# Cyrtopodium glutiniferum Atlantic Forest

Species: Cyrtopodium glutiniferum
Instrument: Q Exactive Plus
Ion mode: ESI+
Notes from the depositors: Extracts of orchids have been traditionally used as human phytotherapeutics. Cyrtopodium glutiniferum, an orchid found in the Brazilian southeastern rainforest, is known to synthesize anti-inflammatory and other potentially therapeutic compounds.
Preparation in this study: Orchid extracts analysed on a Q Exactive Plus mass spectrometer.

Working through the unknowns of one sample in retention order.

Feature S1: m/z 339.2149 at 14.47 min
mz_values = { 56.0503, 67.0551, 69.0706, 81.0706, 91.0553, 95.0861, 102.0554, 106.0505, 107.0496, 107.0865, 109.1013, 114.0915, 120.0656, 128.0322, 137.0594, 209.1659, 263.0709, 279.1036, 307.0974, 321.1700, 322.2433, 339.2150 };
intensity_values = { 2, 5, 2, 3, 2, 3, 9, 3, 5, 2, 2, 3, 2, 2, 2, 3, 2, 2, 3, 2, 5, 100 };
Small ions: 114.0915 C6H12NO+, 109.1013 C8H13+, 107.0496 C7H7O+, 106.0505 C3H8NO3+, 102.0554 C4H8NO2+, 95.0861 C7H11+, 81.0706 C6H9+, 67.0551 C5H7+.

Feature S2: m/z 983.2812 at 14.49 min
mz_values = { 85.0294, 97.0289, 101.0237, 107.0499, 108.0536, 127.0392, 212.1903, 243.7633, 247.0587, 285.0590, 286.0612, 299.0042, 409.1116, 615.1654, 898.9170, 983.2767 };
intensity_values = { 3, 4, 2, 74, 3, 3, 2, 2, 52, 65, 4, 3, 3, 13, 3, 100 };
Small ions: 107.0499 C7H7O+, 97.0289 C5H5O2+.

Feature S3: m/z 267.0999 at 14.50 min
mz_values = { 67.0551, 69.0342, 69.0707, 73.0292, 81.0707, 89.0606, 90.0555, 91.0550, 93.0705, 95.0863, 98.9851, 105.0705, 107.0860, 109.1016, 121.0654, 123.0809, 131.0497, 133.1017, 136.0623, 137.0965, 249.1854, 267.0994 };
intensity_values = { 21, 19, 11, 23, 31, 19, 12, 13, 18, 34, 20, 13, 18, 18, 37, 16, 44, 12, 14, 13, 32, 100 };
Tentatively the lipid FA 12:2;O2 (C12H20O4, [M+K]+). Another ion of the same compound would help confirm this.

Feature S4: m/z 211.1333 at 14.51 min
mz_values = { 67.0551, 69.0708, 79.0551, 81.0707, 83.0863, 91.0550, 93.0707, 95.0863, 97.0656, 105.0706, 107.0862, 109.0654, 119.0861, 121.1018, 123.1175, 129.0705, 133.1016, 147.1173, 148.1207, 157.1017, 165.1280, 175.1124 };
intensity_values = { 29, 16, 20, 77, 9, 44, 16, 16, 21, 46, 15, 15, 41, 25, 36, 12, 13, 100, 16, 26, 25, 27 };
Precursor loses 2 H2O to 175.1124, CH2O2 to 165.1280, 3 H2O to 157.1017, CH2O2 + H2O to 147.1173. Main product ions: 147.1173 C11H15+, 105.0706 C8H9+, 91.0550 C7H7+, 81.0707 C6H9+. Tentatively the lipid FA 12:2;O2 (C12H20O4, [M+H-H2O]+).

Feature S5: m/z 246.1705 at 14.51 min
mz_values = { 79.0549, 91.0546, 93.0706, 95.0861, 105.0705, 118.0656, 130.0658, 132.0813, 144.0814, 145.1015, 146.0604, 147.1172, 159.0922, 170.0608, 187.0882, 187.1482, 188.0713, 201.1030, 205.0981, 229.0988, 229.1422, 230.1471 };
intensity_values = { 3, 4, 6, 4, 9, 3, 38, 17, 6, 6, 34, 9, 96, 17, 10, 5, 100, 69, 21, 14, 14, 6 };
Best ion formula, uncertain: C12H24NO4+. Some main peaks are unassigned, so the spectrum may be mixed.

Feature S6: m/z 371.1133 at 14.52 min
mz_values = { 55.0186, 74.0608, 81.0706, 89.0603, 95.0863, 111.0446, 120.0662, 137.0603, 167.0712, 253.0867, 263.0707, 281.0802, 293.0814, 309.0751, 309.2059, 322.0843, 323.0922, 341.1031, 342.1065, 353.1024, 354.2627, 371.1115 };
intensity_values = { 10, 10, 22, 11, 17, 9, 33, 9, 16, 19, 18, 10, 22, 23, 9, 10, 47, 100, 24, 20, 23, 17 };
Precursor loses CH2O to 341.1031. Ion C20H19O7+, likely [M+H]+ of C20H18O7; structure open.

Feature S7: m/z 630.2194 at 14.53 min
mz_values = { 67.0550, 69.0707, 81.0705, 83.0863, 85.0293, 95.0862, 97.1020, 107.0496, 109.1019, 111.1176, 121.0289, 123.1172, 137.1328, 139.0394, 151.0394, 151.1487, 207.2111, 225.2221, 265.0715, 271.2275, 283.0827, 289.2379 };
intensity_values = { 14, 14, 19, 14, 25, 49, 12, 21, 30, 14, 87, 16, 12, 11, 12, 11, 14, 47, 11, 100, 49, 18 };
Ion C31H36NO13+, likely [M+NH4]+ of C31H32O13; structure open. This scan alone may not settle the call.

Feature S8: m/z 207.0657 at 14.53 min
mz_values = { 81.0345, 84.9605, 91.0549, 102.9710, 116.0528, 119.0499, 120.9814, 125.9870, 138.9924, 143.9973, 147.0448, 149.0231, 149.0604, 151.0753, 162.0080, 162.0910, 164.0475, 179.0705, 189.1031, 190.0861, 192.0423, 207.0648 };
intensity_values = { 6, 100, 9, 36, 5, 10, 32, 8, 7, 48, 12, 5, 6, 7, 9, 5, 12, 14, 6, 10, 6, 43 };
Precursor loses CO to 179.0705, C2H4O2 to 147.0448. Assigned ions: 179.0705 C10H11O3+, 147.0448 C9H7O2+, 119.0499 C8H7O+. The ion is C11H11O4+. Some main peaks are unassigned, so the spectrum may be mixed.

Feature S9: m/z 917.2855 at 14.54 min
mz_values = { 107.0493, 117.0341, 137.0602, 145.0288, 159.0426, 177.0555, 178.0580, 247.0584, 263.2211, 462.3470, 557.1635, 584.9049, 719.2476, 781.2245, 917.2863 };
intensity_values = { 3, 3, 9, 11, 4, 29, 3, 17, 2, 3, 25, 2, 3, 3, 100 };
Ion C45H50NaO19+, likely [M+Na]+ of C45H50O19; structure open. Another ion of the same compound would help confirm this.

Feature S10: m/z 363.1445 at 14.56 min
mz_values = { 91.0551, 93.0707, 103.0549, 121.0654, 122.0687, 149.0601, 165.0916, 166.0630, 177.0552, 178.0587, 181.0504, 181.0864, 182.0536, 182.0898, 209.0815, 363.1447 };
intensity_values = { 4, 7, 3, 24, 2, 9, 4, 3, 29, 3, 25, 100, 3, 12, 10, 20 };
Fragments: 181.0864 C10H13O3+, 181.0504 C9H9O4+, 177.0552 C10H9O3+, 121.0654 C8H9O+. [M+H]+ of C19H22O7; best candidate, uncertain: 1,2-bis(4-hydroxy-3,5-dimethoxyphenyl)propan-1-one, COc1cc(C(=O)C(C)c2cc(OC)c(O)c(OC)c2)cc(OC)c1O.
Chance of each structure for C19H22O7 [M+H]+: 1,2-bis(4-hydroxy-3,5-dimethoxyphenyl)propan-1-one, COc1cc(C(=O)C(C)c2cc(OC)c(O)c(OC)c2)cc(OC)c1O (0.63); something else (0.37)

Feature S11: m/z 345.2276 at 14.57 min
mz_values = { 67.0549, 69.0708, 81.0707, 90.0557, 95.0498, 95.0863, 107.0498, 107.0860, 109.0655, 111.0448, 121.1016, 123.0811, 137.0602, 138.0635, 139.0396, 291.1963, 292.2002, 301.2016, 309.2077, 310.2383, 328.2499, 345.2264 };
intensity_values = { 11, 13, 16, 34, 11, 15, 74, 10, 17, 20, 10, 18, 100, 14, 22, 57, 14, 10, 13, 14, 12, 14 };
Precursor loses 2 H2O to 309.2077, 3 H2O to 291.1963. Ion C18H33O6+, likely [M+H]+ of C18H32O6; structure open.
Chance of each structure for C18H32O6 [M+H]+: FA 18:2+4O, CCC(O)C1CC(O)C(C=CC(O)CCCCCCCC(=O)O)O1 (0.06); delta14-10-PhytoF, CCC(O)C=CC1OC(C(O)CCCCCCCC(=O)O)CC1O (0.05); delta14-9-PhytoF, CCC(O)C=CC(O)C1CC(O)C(CCCCCCCC(=O)O)O1 (0.04); something else (0.85)

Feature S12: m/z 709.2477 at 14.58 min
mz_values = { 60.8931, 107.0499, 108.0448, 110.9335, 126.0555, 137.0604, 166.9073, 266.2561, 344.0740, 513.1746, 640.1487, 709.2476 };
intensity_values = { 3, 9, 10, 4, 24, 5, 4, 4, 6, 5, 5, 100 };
Small ions: 137.0604 C8H9O2+, 126.0555 C6H8NO2+, 108.0448 C6H6NO+, 107.0499 C7H7O+.

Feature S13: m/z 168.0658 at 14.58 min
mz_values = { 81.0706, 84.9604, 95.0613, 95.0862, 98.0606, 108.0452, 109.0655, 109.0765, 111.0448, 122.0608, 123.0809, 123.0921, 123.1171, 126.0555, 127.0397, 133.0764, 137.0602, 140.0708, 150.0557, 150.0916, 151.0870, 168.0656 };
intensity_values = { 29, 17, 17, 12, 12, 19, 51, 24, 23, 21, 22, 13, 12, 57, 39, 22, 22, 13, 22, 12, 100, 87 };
Precursor loses H2O to 150.0557, C2H2O to 126.0555, CH2O2 to 122.0608, C2H4O2 to 108.0452. Fragments: 150.0557 C8H8NO2+, 127.0397 C6H7O3+, 126.0555 C6H8NO2+, 111.0448 C6H7O2+, 109.0655 C7H9O+, 81.0706 C6H9+. The ion is C8H10NO3+.

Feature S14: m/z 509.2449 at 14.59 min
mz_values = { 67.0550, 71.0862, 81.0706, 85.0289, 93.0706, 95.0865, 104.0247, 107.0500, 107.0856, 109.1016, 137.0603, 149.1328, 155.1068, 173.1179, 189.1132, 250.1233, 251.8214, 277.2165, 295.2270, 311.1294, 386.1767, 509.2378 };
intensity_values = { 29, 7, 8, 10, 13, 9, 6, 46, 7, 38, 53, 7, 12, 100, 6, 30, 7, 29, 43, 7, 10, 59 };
Small ions: 173.1179 C9H17O3+, 109.1016 C8H13+, 107.0500 C7H7O+, 95.0865 C7H11+, 93.0706 C7H9+, 85.0289 C4H5O2+, 81.0706 C6H9+, 67.0550 C5H7+.

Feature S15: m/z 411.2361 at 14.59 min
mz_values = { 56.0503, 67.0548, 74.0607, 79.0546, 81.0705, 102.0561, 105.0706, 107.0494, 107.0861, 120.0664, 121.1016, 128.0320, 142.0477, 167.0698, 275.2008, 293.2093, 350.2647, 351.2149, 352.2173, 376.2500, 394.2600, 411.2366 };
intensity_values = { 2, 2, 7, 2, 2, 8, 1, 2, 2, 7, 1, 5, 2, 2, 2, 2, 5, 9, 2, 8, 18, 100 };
Precursor loses C2H4O2 to 351.2149. Ion C20H36NaO7+, likely [M+Na]+ of C20H36O7; structure open.

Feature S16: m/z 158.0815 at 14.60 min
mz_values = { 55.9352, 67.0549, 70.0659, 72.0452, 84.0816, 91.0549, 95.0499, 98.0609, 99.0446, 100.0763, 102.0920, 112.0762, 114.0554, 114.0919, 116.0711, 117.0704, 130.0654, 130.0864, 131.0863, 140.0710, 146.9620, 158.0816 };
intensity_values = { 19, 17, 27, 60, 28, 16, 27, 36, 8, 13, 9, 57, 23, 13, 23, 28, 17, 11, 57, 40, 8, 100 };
Precursor loses H2O to 140.0710, CH2O2 to 112.0762, C2H4O2 to 98.0609, C2H2O3 to 84.0816. Main product ions: 140.0710 C7H10NO2+, 112.0762 C6H10NO+, 98.0609 C5H8NO+, 95.0499 C6H7O+, 84.0816 C5H10N+, 72.0452 C3H6NO+. Ion C7H12NO3+, likely [M+H]+ of C7H11NO3; structure open.

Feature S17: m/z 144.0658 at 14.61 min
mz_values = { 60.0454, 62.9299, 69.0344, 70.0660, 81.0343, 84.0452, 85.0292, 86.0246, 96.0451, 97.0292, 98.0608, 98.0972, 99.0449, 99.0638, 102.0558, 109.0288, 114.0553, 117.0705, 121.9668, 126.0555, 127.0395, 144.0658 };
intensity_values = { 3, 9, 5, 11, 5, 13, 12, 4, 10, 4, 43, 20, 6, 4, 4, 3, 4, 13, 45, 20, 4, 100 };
Precursor loses H2O to 126.0555, CH2O2 to 98.0608, C2H4O2 to 84.0452, C2H2O3 to 70.0660. Fragment formulas: 126.0555 C6H8NO2+, 98.0608 C5H8NO+, 85.0292 C4H5O2+, 84.0452 C4H6NO+. The ion is C6H10NO3+.

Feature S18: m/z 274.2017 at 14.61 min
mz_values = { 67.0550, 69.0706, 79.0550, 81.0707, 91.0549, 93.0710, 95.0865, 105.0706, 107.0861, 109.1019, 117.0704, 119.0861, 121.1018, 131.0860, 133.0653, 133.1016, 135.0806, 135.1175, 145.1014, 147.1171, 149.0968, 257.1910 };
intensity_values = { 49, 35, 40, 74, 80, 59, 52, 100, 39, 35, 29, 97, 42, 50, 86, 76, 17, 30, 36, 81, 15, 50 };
Best ion formula, uncertain: C14H28NO4+.

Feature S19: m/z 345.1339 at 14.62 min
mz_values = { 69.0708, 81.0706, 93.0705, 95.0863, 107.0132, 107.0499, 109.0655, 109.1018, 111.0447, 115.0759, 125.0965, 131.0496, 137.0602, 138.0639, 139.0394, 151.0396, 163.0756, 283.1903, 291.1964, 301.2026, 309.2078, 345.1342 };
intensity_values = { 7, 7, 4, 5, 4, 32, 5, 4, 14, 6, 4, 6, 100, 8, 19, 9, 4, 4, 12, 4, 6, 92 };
Ion C19H21O6+, likely [M+H]+ of C19H20O6; structure open.

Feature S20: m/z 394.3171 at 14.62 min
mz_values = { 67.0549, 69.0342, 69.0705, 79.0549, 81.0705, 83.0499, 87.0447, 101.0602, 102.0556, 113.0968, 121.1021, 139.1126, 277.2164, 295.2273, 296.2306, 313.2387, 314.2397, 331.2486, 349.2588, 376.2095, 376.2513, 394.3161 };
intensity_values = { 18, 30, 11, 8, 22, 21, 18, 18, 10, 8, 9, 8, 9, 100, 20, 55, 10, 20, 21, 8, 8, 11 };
Best ion formula, uncertain: C20H44NO6+. This spectrum alone may not be enough to confirm it.
Chance of each structure for C20H40O6 [M+NH4]+: 2-[2-[2-(2-hydroxyethoxy)ethoxy]ethoxy]ethyl dodecanoate, CCCCCCCCCCCC(=O)OCCOCCOCCOCCO (0.14); something else (0.86)

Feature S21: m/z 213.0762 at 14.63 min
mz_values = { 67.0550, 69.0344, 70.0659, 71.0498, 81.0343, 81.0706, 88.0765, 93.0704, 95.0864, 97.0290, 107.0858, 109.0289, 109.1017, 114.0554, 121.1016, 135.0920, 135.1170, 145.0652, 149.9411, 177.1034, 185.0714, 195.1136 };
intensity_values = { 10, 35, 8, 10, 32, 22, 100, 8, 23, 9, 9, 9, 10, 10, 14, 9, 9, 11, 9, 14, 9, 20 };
Precursor loses C5H8O4 to 81.0343. Small ions: 145.0652 C10H9O+, 109.1017 C8H13+, 109.0289 C6H5O2+, 95.0864 C7H11+, 81.0706 C6H9+, 81.0343 C5H5O+, 71.0498 C4H7O+, 67.0550 C5H7+.

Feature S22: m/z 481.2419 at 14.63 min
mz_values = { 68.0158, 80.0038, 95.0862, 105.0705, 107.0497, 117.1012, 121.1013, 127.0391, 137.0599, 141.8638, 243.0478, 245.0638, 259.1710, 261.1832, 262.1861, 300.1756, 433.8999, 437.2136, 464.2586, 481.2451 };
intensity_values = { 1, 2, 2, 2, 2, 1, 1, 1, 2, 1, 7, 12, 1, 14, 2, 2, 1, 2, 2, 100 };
Peaks explained: 261.1832 C15H26NaO2+, 245.0638 C8H14NaO7+. Ion C23H38NaO9+, likely [M+Na]+ of C23H38O9; structure open.
